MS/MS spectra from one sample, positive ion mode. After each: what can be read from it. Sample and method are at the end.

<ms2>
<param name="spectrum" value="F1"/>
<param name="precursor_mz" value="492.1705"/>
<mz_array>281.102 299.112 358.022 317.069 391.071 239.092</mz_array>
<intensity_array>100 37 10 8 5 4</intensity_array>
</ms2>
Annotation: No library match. Tentative formulas, best first: C24H30NO8S+, score 0.10. Collision energy 20.

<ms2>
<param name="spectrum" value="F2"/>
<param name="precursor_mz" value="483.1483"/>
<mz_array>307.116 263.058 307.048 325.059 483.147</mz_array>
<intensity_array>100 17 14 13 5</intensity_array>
<annotation>"C14H20NaO6+" "" "" "" "C20H28NaO12+ precursor"</annotation>
</ms2>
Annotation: Ion formula C20H28NaO12+; adduct and structure open. This scan alone may not settle the call. Collision energy 30.

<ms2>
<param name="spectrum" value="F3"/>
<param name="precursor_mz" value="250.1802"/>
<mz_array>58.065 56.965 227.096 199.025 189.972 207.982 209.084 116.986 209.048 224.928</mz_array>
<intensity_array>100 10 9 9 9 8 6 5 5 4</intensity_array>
<annotation>"C3H8N+" "" "" "" "" "" "" "" "" ""</annotation>
</ms2>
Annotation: Ion C15H24NO2+, likely [M+H]+ of C15H23NO2; structure open. Collision energy 30.
Structure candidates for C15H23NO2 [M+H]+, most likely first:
  N,O-Desmethyltramadol, CN(C)CC1CCCCC1(O)c1cccc(O)c1: 0.43
  COc1cccc(C2(O)CCCC2CN(C)C)c1: 0.03
  not listed: 0.54

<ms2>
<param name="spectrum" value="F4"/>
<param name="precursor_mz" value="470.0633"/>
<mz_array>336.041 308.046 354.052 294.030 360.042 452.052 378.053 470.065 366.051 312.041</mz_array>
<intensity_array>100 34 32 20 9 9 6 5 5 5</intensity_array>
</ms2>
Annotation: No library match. Formula: undetermined. Precursor loses C6H8O6 to 294.030. Collision energy 20.

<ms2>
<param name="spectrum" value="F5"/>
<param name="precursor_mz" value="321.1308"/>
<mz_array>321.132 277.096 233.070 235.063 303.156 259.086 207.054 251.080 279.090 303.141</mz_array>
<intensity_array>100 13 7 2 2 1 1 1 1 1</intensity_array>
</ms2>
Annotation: Ion formula probably C12H26KO7+. This ion alone may not settle the call. Collision energy 20.

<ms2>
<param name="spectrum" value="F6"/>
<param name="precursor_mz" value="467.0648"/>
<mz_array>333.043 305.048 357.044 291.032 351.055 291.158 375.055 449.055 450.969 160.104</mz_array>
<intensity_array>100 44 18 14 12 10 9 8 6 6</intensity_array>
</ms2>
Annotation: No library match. Tentative formulas, best first: C18H21ClN2NaO7S+, score 0.12. Precursor loses C6H8O6 to 291.032. Collision energy 20.

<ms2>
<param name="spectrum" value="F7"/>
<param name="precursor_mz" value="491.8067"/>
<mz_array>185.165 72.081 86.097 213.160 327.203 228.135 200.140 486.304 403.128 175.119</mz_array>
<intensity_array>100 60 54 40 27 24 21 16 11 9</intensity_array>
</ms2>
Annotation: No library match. Formula: undetermined. By mass alone: 86.097 C5H12N+, 72.081 C4H10N+. Collision energy 30.

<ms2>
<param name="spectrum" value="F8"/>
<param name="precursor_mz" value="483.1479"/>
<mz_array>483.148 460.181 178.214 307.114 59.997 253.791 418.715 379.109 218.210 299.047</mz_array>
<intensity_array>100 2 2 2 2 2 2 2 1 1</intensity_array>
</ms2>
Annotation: Ion formula C20H28NaO12+; adduct and structure open. This scan alone may not settle the call. Collision energy 15.

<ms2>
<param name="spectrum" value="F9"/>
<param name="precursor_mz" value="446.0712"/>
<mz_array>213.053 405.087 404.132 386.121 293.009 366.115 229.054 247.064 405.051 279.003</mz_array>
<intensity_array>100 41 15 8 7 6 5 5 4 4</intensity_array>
<annotation>"C11H10NaO3+" "" "" "" "" "C19H21NNaO3S+" "C10H13O4S+" "C10H15O5S+" "" ""</annotation>
</ms2>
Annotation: Ion C19H21NNaO6S2+, likely [M+Na]+ of C19H21NO6S2; structure open. Collision energy 20.
Structure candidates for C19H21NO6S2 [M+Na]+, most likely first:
  5-hydroxy-6-methoxy duloxetine sulfate*, CNCCC(Oc1cccc2c(OS(=O)(=O)O)c(OC)ccc12)c1cccs1: 0.46
  not listed: 0.54

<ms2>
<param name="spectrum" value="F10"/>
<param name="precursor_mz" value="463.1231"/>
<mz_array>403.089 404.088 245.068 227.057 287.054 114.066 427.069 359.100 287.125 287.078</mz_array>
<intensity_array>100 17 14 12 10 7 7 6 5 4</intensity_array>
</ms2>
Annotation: Ion formula probably C22H23O11+. This scan alone may not settle the call. Some main peaks are unassigned, so the spectrum may be mixed. Collision energy 20.

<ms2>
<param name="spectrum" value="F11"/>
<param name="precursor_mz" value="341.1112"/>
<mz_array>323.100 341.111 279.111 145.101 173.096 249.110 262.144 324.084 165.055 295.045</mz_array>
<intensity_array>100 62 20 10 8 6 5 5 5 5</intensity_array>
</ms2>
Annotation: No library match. Tentative formulas, best first: C16H18N2NaO5+, score 0.68; C12H22ClN2O7+, score 0.09. Top candidate: [M+Na]+ of C16H18N2O5. If C16H18N2NaO5+: fragment formulas: 324.084 C16H15NNaO5+, 323.100 C16H16N2NaO4+, 279.111 C15H16N2NaO2+, 173.096 C12H13O+, 165.055 C9H9O3+, 145.101 C11H13+. Precursor loses H2O to 323.100. Collision energy 20.

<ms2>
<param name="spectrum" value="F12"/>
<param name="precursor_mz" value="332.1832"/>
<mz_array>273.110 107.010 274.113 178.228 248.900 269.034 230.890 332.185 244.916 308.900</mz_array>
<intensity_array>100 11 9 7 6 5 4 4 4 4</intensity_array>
<annotation>"C14H18NaO4+" "C4H4NaO2+" "" "" "" "" "" "C17H27NNaO4+ precursor" "" ""</annotation>
</ms2>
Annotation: A weak lead: CAR 10:3, C17H27NO4, [M+Na]+. Collision energy 20.

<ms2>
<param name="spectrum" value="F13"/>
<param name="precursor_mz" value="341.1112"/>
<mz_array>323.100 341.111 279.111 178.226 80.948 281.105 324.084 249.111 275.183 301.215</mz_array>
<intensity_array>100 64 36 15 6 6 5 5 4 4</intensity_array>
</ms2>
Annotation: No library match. Tentative formulas, best first: C16H18N2NaO5+, score 0.17. Precursor loses H2O to 323.100. Collision energy 20.

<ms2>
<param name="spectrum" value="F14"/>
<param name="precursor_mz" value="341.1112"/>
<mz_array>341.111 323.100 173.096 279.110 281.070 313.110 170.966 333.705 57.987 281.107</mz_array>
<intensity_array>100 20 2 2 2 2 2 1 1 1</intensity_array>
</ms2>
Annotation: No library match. Formula: undetermined. Precursor loses H2O to 323.100. By mass alone: 173.096 C12H13O+. Collision energy 10.

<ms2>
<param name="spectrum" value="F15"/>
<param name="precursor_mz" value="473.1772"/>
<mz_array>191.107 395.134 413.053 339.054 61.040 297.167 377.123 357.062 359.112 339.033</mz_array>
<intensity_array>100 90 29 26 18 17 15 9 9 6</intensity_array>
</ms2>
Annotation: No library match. Tentative formulas, best first: C20H29N2O11+, score 0.56. If C20H29N2O11+: fragments: 395.134 C19H23O9+, 377.123 C19H21O8+, 359.112 C19H19O7+, 191.107 C12H15O2+. Collision energy 20.

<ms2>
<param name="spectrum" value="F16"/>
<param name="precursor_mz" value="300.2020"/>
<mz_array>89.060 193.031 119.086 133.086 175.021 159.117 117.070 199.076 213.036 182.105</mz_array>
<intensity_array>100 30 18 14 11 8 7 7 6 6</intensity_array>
<annotation>"C4H9O2+" "" "C9H11+" "C6H13O3+" "" "" "C9H9+" "" "" ""</annotation>
</ms2>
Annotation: Tentatively Hexaethylene glycol, OCCOCCOCCOCCOCCOCCO or a related isomer (C12H26O7, [M+NH4]+). Collision energy 40.
Structure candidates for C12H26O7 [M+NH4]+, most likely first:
  Hexaethylene glycol, OCCOCCOCCOCCOCCOCCO: 0.44
  not listed: 0.56

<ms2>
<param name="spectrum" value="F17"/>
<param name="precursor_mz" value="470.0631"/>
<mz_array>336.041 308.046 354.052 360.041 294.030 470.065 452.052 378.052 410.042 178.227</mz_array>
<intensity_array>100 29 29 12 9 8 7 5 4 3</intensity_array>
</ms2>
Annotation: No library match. Tentative formulas, best first: C19H17N3NaO8S+, score 0.08. Collision energy 20.

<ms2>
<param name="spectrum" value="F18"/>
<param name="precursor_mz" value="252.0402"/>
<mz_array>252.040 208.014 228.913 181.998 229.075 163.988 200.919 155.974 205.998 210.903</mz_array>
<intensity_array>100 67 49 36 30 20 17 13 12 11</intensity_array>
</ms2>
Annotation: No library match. Formula: undetermined. Precursor loses C2H6O to 205.998. Collision energy 20.

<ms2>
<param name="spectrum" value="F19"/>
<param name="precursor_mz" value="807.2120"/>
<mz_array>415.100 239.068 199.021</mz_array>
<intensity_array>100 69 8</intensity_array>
<annotation>"C19H20NaO9+" "C13H12NaO3+" "C6H8NaO6+"</annotation>
</ms2>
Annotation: Ion formula probably C38H40NaO18+. Collision energy 20.

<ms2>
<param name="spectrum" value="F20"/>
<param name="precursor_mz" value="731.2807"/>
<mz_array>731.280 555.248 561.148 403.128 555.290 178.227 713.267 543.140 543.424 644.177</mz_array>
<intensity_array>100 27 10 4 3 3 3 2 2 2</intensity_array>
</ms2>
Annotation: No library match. Formula: undetermined. Precursor loses C6H8O6 to 555.248. Collision energy 10.

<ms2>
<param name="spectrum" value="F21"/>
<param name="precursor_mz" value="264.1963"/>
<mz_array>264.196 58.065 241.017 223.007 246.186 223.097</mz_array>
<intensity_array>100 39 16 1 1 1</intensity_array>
<annotation>"C16H26NO2+ precursor" "C3H8N+" "" "" "" ""</annotation>
</ms2>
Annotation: Tentatively Tramadol, COc1cccc(C2(O)CCCCC2CN(C)C)c1 or a related isomer (C16H25NO2, [M+H]+). Collision energy 10.
Structure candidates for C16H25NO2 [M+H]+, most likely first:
  Tramadol, COc1cccc(C2(O)CCCCC2CN(C)C)c1: 0.43
  CC1CCCC(CN(C)C)C1(O)c1cccc(O)c1: 0.15
  Desvenlafaxine, CN(C)CC(c1ccc(O)cc1)C1(O)CCCCC1: 0.12
  CC1CCC(CN(C)C)C(O)(c2cccc(O)c2)C1: 0.04
  not listed: 0.26

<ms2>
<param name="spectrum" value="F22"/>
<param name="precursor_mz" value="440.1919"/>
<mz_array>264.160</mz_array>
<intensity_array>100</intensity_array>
<annotation>"C15H22NO3+"</annotation>
</ms2>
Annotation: Ion formula probably C21H30NO9+. This scan alone may not settle the call. Collision energy 20.

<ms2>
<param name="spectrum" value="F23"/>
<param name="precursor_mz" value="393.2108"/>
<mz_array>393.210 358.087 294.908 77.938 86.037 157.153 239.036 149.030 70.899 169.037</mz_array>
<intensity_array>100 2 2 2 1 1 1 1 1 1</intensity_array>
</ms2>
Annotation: Ion formula probably C16H34NaO9+. This ion alone may not settle the call. Collision energy 15.

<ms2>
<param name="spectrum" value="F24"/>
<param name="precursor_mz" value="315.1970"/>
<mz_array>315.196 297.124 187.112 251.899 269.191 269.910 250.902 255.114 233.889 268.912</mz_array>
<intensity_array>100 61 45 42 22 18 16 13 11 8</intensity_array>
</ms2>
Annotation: Ion formula C20H27O3+; adduct and structure open. Collision energy 20.

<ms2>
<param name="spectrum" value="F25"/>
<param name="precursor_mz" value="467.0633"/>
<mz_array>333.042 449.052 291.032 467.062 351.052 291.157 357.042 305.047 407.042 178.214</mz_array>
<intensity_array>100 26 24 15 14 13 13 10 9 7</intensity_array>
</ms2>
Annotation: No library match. Tentative formulas, best first: C19H16N4NaO7S+, score 0.16. Precursor loses H2O to 449.052, C6H8O6 to 291.032. Collision energy 15.

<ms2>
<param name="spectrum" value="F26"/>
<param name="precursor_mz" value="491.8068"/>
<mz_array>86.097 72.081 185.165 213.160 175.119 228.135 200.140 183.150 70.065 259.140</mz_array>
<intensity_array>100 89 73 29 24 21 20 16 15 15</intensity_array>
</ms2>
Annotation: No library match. Formula: undetermined. By mass alone: 86.097 C5H12N+, 72.081 C4H10N+, 70.065 C4H8N+. Collision energy 40.

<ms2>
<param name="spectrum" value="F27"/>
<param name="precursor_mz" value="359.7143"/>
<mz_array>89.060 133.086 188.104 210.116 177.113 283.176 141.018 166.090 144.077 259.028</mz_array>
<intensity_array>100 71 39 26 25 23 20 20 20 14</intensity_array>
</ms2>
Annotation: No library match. Formula: undetermined. By mass alone: 144.077 C5H10N3O2+, 141.018 C6H5O4+, 133.086 C6H13O3+, 89.060 C4H9O2+. Collision energy 20.

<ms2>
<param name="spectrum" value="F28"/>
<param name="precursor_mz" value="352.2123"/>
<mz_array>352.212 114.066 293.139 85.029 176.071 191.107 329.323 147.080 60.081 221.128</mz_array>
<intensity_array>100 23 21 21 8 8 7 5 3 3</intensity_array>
<annotation>"C19H30NO5+ precursor" "" "C16H21O5+" "C4H5O2+" "C10H10NO2+" "C12H15O2+" "" "C10H11O+" "C3H10N+" ""</annotation>
</ms2>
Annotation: Ion C19H30NO5+, likely [M+H]+ of C19H29NO5; structure open. Collision energy 20.

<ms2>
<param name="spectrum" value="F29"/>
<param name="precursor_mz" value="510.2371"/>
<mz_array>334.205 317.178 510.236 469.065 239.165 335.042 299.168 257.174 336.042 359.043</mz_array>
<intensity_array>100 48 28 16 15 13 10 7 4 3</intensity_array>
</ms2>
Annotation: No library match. Tentative formulas, best first: C22H40NO10S+, score 0.29. Precursor loses C6H8O6 to 334.205. Collision energy 20.

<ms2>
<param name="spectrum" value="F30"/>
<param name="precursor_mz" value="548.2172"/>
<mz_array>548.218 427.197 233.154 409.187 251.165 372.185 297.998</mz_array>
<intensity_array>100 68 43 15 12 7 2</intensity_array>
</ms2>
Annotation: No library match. Tentative formulas, best first: C24H40NO9P2+, score 0.56. Top candidate: [M+H]+ of C24H39NO9P2. If C24H40NO9P2+: assigned ions: 372.185 C18H32NO3P2+, 251.165 C15H23O3+, 233.154 C15H21O2+. Precursor loses C6H8O6 to 372.185. Collision energy 15.

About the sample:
Study organism: Homo sapiens
Data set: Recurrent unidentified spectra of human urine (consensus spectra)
